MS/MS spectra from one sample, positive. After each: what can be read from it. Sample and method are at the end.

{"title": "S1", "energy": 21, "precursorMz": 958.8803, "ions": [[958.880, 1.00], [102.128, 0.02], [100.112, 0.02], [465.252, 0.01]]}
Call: Ion formula probably C61H116NO6+. A better scan would help confirm this. Confidence 0.72. Retention time: 12.4 min.
Assigned peaks: 100.112 = C6H14N+ | 102.128 = C6H16N+ | 958.880 = C61H116NO6+ (precursor)

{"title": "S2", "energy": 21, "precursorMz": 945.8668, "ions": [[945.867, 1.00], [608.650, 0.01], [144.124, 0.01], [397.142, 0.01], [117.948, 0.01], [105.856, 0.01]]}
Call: Ion formula probably C60H114NO6+. What was isolated is the M+1 isotope of that ion. Retention time: 12.4 min.

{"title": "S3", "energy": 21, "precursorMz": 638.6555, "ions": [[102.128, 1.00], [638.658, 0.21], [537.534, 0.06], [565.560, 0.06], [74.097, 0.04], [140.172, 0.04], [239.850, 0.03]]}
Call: Formula candidates: C40H84N3O2+, score 0.35. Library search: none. Retention time: 12.4 min.

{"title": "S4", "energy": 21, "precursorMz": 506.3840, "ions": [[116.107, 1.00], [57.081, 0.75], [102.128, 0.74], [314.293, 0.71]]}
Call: Ion formula probably C30H52NO5+. A better scan would help confirm this. Confidence 0.73. Retention time: 12.4 min.
Assigned peaks: 102.128 = C6H16N+ | 116.107 = C6H14NO+

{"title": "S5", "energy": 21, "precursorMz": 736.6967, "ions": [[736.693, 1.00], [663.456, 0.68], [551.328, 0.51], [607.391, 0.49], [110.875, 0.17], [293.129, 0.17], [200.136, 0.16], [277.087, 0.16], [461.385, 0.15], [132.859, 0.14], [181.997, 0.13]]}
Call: Ion formula probably C50H90NO2+. A better scan would help confirm this. Retention time: 12.4 min.

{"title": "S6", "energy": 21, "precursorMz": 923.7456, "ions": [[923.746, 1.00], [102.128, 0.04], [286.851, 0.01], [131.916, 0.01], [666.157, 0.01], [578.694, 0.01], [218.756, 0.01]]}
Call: Composition C57H104KO6+; not identified further. Another ion of the same compound would help confirm this. Retention time: 12.4 min.

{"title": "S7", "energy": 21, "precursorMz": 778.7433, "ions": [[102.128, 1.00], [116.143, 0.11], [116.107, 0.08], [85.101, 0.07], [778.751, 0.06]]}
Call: Ion formula probably C53H96NO2+. Class: Steroids and steroid derivatives. Confidence 0.77. Retention time: 12.4 min.
Assigned peaks: 85.101 = C6H13+ | 778.751 = C53H96NO2+ (precursor)

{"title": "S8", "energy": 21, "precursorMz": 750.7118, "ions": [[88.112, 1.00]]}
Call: Ion formula probably C51H92NO2+. Confidence 0.88. The spectrum may be mixed. Retention time: 12.4 min.

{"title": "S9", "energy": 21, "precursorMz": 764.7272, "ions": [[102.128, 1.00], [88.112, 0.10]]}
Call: No confident formula. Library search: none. The spectrum may be mixed. Retention time: 12.4 min.

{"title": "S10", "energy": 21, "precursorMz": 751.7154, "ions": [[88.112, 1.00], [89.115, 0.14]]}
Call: Ion formula probably C51H92NO2+. Class: Steroids and steroid derivatives. What was isolated is the M+1 isotope of that ion. Confidence 0.86. The spectrum may be mixed. Retention time: 12.4 min.

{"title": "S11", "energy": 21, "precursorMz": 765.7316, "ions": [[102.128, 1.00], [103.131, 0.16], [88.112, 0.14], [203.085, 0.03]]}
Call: No confident formula. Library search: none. The spectrum may be mixed. Retention time: 12.4 min.

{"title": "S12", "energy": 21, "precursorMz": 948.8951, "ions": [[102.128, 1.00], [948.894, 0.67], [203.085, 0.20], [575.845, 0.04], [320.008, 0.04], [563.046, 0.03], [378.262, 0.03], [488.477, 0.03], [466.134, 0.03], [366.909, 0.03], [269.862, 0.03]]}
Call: Ion formula probably C60H118NO6+. Confidence 0.73. Retention time: 12.5 min.

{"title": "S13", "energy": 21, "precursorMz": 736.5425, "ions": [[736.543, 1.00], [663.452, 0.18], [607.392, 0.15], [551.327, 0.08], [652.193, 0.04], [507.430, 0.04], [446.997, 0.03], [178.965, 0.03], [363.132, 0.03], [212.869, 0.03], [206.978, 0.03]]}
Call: Ion formula probably C51H71NNaO+. A better scan would help confirm this. Confidence 0.81. The spectrum may be mixed. Retention time: 12.5 min.
Assigned peaks: 551.327 = C39H44NaO+ | 607.392 = C43H52NaO+ | 663.452 = C47H60NaO+ (loss of C4H11N) | 736.543 = C51H71NNaO+ (precursor)

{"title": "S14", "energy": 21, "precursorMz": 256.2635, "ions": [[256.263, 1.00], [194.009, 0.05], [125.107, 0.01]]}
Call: Composition C16H34NO+; not identified further. Possibly formed in the source. Retention time: 12.5 min.

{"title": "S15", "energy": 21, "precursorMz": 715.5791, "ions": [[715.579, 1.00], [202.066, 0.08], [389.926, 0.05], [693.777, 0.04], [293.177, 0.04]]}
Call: Ion formula probably C47H80KO2+. Another ion of the same compound would help confirm this. Retention time: 12.5 min.

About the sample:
Species: Homo sapiens; human cytomegalovirus
MS platform: Thermo Orbitrap Exploris 240
Strain: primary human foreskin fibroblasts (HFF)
Dose: 100 ug/mL
Material: cultured primary fibroblast cells
Treatment: HCMV infection with phosphonoacetic acid
Method: positive mode, reversed phase C18
Time: 72 hours post infection
Title: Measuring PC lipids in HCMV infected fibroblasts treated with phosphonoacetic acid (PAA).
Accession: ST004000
